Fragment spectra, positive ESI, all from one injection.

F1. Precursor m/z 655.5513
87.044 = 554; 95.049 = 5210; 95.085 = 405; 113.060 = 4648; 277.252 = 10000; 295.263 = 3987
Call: Formula candidates: C39H75O7+ (score 0.78, explains 97%); C40H71N4O3+ (score 0.14, explains 97%). If right, neutral C39H74O7, [M+H]+. If C39H75O7+: assigned ions: 295.263 C19H35O2+, 277.252 C19H33O+, 113.060 C6H9O2+, 95.085 C7H11+, 95.049 C6H7O+, 87.044 C4H7O2+. RT = 834 s

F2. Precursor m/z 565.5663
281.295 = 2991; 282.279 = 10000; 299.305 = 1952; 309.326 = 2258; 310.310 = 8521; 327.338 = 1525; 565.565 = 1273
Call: [M+H]+ of C36H72N2O2; probably N-[2-(hexadecanoylamino)ethyl]octadecanamide, CCCCCCCCCCCCCCCCCC(=O)NCCNC(=O)CCCCCCCCCCCCCCC or a near isomer. RT = 837 s.
Ranked candidates for C36H72N2O2 [M+H]+: N-[2-(hexadecanoylamino)ethyl]octadecanamide, CCCCCCCCCCCCCCCCCC(=O)NCCNC(=O)CCCCCCCCCCCCCCC, p=0.73 | not listed, p=0.27
Peak assignments: 281.295 C18H37N2+ | 282.279 C18H36NO+ | 299.305 C18H39N2O+ | 309.326 C20H41N2+ | 310.310 C20H40NO+ | 565.565 precursor

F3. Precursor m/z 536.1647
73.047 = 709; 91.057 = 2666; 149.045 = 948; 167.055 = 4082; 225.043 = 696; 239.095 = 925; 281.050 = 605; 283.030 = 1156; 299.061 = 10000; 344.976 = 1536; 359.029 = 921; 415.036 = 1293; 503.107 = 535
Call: Reads as siloxane background ion. RT = 838 s

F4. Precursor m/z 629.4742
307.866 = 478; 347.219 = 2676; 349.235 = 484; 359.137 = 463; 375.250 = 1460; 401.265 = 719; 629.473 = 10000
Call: Ion formula probably C37H66NaO6+. RT = 843 s.
Peak assignments: 347.219 C19H32NaO4+ | 349.235 C19H34NaO4+ | 375.250 C21H36NaO4+ | 401.265 C23H38NaO4+ | 629.473 precursor

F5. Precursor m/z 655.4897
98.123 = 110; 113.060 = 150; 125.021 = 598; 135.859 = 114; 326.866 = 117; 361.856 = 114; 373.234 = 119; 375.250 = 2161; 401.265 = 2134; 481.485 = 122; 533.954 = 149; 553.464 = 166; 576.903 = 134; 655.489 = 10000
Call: Fragments with one fitting formula: 113.060 C6H9O2+. Formula candidates: C39H68NaO6+ (score 0.09, explains 61%). RT = 849 s

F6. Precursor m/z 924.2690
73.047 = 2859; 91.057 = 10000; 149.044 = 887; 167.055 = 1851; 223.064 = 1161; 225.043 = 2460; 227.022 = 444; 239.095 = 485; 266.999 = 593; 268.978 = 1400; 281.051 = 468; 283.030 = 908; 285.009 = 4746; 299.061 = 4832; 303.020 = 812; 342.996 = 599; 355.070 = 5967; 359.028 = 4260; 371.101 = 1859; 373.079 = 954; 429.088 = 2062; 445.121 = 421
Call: Reads as siloxane background ion. RT = 865 s

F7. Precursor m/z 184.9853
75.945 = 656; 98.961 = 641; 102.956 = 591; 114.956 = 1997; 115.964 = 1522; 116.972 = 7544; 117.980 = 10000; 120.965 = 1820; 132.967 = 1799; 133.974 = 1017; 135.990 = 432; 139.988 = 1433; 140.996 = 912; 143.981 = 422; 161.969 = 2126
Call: Reads as inorganic or metal-containing ion. RT = 870 s

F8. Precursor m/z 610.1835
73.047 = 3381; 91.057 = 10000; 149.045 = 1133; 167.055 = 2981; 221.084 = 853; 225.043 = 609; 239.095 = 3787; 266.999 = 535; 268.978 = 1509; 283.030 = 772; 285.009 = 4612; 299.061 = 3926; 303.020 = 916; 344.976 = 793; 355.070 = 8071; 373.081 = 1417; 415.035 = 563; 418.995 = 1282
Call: Reads as siloxane background ion. RT = 879 s

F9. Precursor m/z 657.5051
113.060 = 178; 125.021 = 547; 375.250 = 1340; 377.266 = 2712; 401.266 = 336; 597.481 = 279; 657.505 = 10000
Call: Likely formula C39H70O6 ([M+Na]+, ion C39H70NaO6+). Class: Glycerolipids. RT = 884 s.
Peak assignments: 113.060 C6H9O2+ | 125.021 C4H6NaO3+ | 375.250 C21H36NaO4+ | 377.266 C21H38NaO4+ | 401.266 C23H38NaO4+ | 657.505 precursor

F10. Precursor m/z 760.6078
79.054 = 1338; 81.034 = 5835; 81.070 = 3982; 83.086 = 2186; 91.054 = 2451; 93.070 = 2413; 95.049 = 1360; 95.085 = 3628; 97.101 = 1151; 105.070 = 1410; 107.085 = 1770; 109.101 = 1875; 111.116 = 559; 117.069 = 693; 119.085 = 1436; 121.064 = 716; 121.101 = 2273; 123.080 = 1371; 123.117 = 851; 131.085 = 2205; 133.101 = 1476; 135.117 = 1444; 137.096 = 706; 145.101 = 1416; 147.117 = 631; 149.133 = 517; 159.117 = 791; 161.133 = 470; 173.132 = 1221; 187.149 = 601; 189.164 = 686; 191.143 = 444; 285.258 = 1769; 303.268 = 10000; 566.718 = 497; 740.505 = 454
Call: Fragments with one fitting formula: 173.132 C13H17+, 159.117 C12H15+, 149.133 C11H17+, 147.117 C11H15+, 145.101 C11H13+, 137.096 C9H13O+, 131.085 C10H11+, 123.080 C8H11O+, 121.064 C8H9O+, 119.085 C9H11+, 117.069 C9H9+, 111.116 C8H15+, 109.101 C8H13+, 107.085 C8H11+, 105.070 C8H9+, 97.101 C7H13+, 95.085 C7H11+, 95.049 C6H7O+, 93.070 C7H9+, 91.054 C7H7+, 83.086 C6H11+, 81.070 C6H9+, 81.034 C5H5O+, 79.054 C6H7+. Possible markers: 91.054 (benzyl or tropylium). RT = 886 s

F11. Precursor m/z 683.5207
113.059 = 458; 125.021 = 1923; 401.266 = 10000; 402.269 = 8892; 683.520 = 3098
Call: Likely formula C41H72O6 ([M+Na]+, ion C41H72NaO6+). A better scan would help confirm this. RT = 893 s.
Peak assignments: 113.059 C6H9O2+ | 125.021 C4H6NaO3+ | 401.266 C23H38NaO4+ | 683.520 precursor

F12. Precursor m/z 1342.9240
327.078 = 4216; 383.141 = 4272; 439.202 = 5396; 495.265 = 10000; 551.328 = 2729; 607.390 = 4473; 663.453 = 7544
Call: Likely formula C42H63O4P ([2M+NH4]+, ion C84H130NO8P2+). Another ion of the same compound would help confirm this. RT = 900 s.
Peak assignments: 327.078 C18H16O4P+ | 383.141 C22H24O4P+ | 439.202 C26H32O4P+ | 495.265 C30H40O4P+

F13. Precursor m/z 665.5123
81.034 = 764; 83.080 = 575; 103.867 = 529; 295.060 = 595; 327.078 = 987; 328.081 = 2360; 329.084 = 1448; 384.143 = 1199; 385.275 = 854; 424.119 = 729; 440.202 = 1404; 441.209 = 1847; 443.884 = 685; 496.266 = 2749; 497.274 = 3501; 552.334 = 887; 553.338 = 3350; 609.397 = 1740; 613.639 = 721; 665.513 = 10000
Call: Ion formula probably C41H70NaO5+. Another ion of the same compound would help confirm this. Much of the strong signal is not assigned to this ion. RT = 909 s

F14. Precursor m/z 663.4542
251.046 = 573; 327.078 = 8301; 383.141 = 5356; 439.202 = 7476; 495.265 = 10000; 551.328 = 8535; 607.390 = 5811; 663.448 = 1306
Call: Mass differences fit C4H8 to 607.390. Formula candidates: C42H64O4P+ (score 0.38, explains 96%). RT = 910 s

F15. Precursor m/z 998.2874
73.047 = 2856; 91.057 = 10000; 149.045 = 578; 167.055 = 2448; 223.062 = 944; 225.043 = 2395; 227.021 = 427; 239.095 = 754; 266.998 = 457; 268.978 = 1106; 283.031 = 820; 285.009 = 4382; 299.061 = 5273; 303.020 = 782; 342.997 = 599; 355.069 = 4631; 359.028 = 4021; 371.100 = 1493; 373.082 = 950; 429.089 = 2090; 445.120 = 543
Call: Reads as siloxane background ion. RT = 912 s

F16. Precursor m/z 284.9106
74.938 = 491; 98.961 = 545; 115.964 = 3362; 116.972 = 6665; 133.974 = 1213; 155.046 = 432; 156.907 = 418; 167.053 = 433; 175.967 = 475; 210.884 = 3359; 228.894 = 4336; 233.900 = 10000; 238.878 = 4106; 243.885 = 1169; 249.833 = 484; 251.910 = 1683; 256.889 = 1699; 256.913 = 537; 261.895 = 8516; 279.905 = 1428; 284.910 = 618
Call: Reads as inorganic or metal-containing ion. RT = 934 s

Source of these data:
Organisms in the study include: Homo sapiens, Solanum lycopersicum
Acquired on: Q Exactive
Study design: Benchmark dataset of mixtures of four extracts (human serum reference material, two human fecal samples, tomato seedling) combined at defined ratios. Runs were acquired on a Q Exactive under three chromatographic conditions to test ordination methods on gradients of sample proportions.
Method: C18-RTshift chromatography, positive mode, Q Exactive
Extract: 70/30 methanol/water, SPE
Material: mixture of extracts
Group: mixture percent fecal 1_fecal 2_tomato_serum: 75_0_0_25
Study: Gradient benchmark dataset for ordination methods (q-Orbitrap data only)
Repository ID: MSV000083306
